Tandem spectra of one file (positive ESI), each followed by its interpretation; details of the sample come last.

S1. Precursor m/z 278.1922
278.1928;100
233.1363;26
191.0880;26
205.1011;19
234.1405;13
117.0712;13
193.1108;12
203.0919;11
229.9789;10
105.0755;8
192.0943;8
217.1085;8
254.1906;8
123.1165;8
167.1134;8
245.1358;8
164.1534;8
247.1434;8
Low-mass fragments fit 123.1165 C9H15+. Observed at 5.6 min.

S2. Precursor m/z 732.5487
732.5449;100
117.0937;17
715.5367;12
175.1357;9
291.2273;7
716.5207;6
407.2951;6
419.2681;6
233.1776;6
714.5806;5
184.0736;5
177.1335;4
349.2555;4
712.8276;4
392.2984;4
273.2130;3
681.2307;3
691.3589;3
Best ion formula, uncertain: C36H78NO13+. This ion alone may not settle the call. Observed at 5.7 min.

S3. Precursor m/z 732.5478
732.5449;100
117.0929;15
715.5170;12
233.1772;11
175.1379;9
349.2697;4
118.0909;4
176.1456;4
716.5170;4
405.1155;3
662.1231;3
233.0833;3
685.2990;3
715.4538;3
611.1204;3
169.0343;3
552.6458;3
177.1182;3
Best ion formula, uncertain: C36H78NO13+. Observed at 5.7 min.

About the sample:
Study organism: Homo sapiens
Mass spectrometer: maXis
Study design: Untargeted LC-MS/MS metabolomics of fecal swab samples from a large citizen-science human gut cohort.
Study: AmericanGut3K dataset
